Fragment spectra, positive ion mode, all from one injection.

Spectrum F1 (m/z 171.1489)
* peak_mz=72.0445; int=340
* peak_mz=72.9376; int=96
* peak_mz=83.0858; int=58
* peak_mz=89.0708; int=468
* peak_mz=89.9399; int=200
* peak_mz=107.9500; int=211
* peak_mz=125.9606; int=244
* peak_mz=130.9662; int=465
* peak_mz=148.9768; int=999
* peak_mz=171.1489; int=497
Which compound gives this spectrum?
Tentative composition C9H19N2O+. Much of the strong signal is not assigned to this ion. It comes off at 41 s.

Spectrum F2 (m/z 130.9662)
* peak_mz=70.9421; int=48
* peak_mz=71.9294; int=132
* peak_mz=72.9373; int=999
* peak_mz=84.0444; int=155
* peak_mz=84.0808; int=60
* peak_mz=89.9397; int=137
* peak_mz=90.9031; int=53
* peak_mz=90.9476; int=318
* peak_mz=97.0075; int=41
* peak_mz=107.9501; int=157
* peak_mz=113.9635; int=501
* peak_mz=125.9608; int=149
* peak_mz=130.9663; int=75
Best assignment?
Reads as inorganic or metal-containing ion. It comes off at 42 s.

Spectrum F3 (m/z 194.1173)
* peak_mz=58.0655; int=193; annotation=C3H8N+
* peak_mz=135.0437; int=606; annotation=C8H7O2+
* peak_mz=136.0474; int=26
* peak_mz=194.1170; int=999; annotation=C11H16NO2+ (precursor)
What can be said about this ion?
[M]+ of C11H16NO2; best candidate, uncertain: (4-carboxyphenyl)methyl-trimethylazanium, C[N+](C)(C)Cc1ccc(C(=O)O)cc1. It comes off at 43 s.
Possible structures for C11H16NO2 [M]+ (probability): (4-carboxyphenyl)methyl-trimethylazanium, C[N+](C)(C)Cc1ccc(C(=O)O)cc1: 0.58; (3-carboxyphenyl)methyl-trimethylazanium, C[N+](C)(C)Cc1cccc(C(=O)O)c1: 0.06; something else: 0.36

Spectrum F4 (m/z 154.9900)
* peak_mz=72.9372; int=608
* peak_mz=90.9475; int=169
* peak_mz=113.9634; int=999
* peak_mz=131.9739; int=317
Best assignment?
Reads as inorganic or metal-containing ion. It comes off at 47 s.

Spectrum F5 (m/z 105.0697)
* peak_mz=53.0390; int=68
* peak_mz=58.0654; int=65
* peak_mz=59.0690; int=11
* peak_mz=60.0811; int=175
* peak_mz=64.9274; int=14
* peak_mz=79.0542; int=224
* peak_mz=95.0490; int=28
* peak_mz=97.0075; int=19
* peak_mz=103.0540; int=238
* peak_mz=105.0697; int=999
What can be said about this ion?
Composition C8H9+; not identified further. It comes off at 49 s.

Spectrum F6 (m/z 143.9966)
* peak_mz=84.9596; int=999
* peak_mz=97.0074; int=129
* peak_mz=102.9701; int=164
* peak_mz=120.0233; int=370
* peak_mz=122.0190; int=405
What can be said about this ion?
Reads as inorganic or metal-containing ion. This scan alone may not settle the call. It comes off at 50 s.

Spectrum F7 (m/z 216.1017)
* peak_mz=96.0440; int=232; annotation=C5H6NO+
* peak_mz=121.0645; int=999; annotation=C8H9O+
* peak_mz=122.0678; int=46
* peak_mz=157.0261; int=125
* peak_mz=216.1015; int=157; annotation=C13H14NO2+ (precursor)
Which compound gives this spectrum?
Ion C13H14NO2+, likely [M+H]+ of C13H13NO2; structure open. It comes off at 51 s.

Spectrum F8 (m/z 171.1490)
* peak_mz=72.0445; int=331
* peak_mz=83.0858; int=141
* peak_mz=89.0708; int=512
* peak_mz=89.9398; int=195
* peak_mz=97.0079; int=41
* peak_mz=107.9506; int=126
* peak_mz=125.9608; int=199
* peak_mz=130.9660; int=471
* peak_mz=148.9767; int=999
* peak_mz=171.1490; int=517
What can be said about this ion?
Tentative composition C9H19N2O+. Much of the strong signal is not assigned to this ion. It comes off at 51 s.

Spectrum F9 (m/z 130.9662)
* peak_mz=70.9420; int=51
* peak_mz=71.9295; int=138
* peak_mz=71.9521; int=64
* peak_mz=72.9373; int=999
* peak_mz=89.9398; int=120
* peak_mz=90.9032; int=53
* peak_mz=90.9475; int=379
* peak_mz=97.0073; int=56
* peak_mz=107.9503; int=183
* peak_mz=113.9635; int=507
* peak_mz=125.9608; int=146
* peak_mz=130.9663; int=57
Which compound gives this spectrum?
Reads as inorganic or metal-containing ion. It comes off at 52 s.

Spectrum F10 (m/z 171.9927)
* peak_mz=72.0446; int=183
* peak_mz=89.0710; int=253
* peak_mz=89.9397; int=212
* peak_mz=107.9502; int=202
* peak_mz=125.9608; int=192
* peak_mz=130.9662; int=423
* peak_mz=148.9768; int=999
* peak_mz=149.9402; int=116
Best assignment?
Reads as inorganic or metal-containing ion. It comes off at 54 s.

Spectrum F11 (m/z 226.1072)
* peak_mz=55.0547; int=131; annotation=C4H7+
* peak_mz=83.0491; int=57; annotation=C5H7O+
* peak_mz=101.0595; int=282; annotation=C5H9O2+
* peak_mz=126.0548; int=599; annotation=C6H8NO2+
* peak_mz=157.0610; int=29
* peak_mz=226.1072; int=999; annotation=C11H16NO4+ (precursor)
Annotation?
Tentative composition C11H16NO4+. It comes off at 57 s.
Possible structures for C11H15NO4 [M+H]+ (probability): 5-(3-hydroxy-2-methyl-4-oxo-1-pyridinyl)pentanoic acid, Cc1c(O)c(=O)ccn1CCCCC(=O)O: 0.35; something else: 0.65

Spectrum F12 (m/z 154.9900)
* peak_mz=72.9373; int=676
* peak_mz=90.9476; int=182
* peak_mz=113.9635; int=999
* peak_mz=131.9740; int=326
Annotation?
Reads as inorganic or metal-containing ion. It comes off at 57 s.

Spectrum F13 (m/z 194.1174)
* peak_mz=58.0655; int=167; annotation=C3H8N+
* peak_mz=135.0438; int=681; annotation=C8H7O2+
* peak_mz=194.1172; int=999; annotation=C11H16NO2+ (precursor)
What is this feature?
[M]+ of C11H16NO2; best candidate, uncertain: (4-carboxyphenyl)methyl-trimethylazanium, C[N+](C)(C)Cc1ccc(C(=O)O)cc1. It comes off at 64 s.
Possible structures for C11H16NO2 [M]+ (probability): (4-carboxyphenyl)methyl-trimethylazanium, C[N+](C)(C)Cc1ccc(C(=O)O)cc1: 0.58; (3-carboxyphenyl)methyl-trimethylazanium, C[N+](C)(C)Cc1cccc(C(=O)O)c1: 0.06; something else: 0.36

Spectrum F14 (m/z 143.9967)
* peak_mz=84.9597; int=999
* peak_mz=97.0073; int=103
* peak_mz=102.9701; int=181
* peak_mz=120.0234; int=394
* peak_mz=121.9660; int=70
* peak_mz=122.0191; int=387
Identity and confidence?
Reads as inorganic or metal-containing ion. This scan alone may not settle the call. It comes off at 70 s.

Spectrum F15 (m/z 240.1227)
* peak_mz=55.0547; int=76; annotation=C4H7+
* peak_mz=69.9489; int=44
* peak_mz=73.0509; int=43
* peak_mz=101.0594; int=117; annotation=C5H9O2+
* peak_mz=140.0701; int=548; annotation=C7H10NO2+
* peak_mz=240.1230; int=999; annotation=C12H18NO4+ (precursor)
What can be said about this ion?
Ion C12H18NO4+, likely [M+H]+ of C12H17NO4; structure open. This scan alone may not settle the call. It comes off at 72 s.

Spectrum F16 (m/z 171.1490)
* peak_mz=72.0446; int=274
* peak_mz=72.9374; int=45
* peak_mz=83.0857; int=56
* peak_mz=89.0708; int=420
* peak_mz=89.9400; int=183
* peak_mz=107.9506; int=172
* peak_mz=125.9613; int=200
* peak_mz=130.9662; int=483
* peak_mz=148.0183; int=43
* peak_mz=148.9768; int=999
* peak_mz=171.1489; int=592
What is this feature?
Tentative composition C9H19N2O+. Much of the strong signal is not assigned to this ion. It comes off at 74 s.

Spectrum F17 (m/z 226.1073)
* peak_mz=55.0549; int=77; annotation=C4H7+
* peak_mz=83.0496; int=47; annotation=C5H7O+
* peak_mz=90.9766; int=47
* peak_mz=101.0595; int=293; annotation=C5H9O2+
* peak_mz=126.0547; int=582; annotation=C6H8NO2+
* peak_mz=157.0604; int=53
* peak_mz=163.8627; int=36
* peak_mz=195.8960; int=49
* peak_mz=226.1073; int=999; annotation=C11H16NO4+ (precursor)
Which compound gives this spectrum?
Tentative composition C11H16NO4+. It comes off at 77 s.
Possible structures for C11H15NO4 [M+H]+ (probability): 5-(3-hydroxy-2-methyl-4-oxo-1-pyridinyl)pentanoic acid, Cc1c(O)c(=O)ccn1CCCCC(=O)O: 0.35; something else: 0.65

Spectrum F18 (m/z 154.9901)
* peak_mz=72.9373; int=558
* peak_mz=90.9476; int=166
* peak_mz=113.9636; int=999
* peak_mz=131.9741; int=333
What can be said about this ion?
Reads as inorganic or metal-containing ion. It comes off at 79 s.

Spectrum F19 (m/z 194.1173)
* peak_mz=58.0655; int=187; annotation=C3H8N+
* peak_mz=135.0438; int=617; annotation=C8H7O2+
* peak_mz=194.1173; int=999; annotation=C11H16NO2+ (precursor)
Identity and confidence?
[M]+ of C11H16NO2; best candidate, uncertain: (4-carboxyphenyl)methyl-trimethylazanium, C[N+](C)(C)Cc1ccc(C(=O)O)cc1. It comes off at 84 s.
Possible structures for C11H16NO2 [M]+ (probability): (4-carboxyphenyl)methyl-trimethylazanium, C[N+](C)(C)Cc1ccc(C(=O)O)cc1: 0.58; (3-carboxyphenyl)methyl-trimethylazanium, C[N+](C)(C)Cc1cccc(C(=O)O)c1: 0.06; something else: 0.36

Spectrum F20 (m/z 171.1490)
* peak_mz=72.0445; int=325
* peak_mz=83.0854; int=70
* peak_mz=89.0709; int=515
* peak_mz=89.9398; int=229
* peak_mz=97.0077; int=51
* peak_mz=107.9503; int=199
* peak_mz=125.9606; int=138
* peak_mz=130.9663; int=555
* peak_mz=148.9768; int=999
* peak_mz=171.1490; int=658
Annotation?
Tentative composition C9H19N2O+. Much of the strong signal is not assigned to this ion. It comes off at 84 s.

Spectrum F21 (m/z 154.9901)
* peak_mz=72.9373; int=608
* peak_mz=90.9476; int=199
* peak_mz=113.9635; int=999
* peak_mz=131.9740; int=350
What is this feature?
Reads as inorganic or metal-containing ion. It comes off at 89 s.

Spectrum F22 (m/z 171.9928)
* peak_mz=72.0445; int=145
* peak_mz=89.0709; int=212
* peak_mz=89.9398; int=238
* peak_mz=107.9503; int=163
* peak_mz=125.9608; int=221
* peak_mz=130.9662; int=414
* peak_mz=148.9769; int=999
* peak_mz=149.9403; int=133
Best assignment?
Reads as inorganic or metal-containing ion. It comes off at 91 s.

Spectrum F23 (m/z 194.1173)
* peak_mz=58.0655; int=215; annotation=C3H8N+
* peak_mz=135.0438; int=644; annotation=C8H7O2+
* peak_mz=194.1172; int=999; annotation=C11H16NO2+ (precursor)
Identity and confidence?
[M]+ of C11H16NO2; best candidate, uncertain: (4-carboxyphenyl)methyl-trimethylazanium, C[N+](C)(C)Cc1ccc(C(=O)O)cc1. It comes off at 94 s.
Possible structures for C11H16NO2 [M]+ (probability): (4-carboxyphenyl)methyl-trimethylazanium, C[N+](C)(C)Cc1ccc(C(=O)O)cc1: 0.58; (3-carboxyphenyl)methyl-trimethylazanium, C[N+](C)(C)Cc1cccc(C(=O)O)c1: 0.06; something else: 0.36

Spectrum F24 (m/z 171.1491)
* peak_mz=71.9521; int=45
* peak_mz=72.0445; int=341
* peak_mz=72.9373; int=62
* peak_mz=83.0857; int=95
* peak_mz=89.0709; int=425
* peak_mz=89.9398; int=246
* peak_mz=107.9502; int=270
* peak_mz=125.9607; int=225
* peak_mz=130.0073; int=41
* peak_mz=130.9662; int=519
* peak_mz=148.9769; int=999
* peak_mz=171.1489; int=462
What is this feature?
Tentative composition C9H19N2O+. Much of the strong signal is not assigned to this ion. It comes off at 95 s.

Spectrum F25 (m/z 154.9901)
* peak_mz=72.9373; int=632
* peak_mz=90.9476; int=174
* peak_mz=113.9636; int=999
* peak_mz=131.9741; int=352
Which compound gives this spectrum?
Reads as inorganic or metal-containing ion. It comes off at 100 s.

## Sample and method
Organism: Rattus
MS platform: Q Exactive
Preparation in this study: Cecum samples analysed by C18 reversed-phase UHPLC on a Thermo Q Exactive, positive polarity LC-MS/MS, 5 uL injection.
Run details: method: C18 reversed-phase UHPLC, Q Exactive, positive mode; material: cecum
Title: SEED - Rat Cecum
Repository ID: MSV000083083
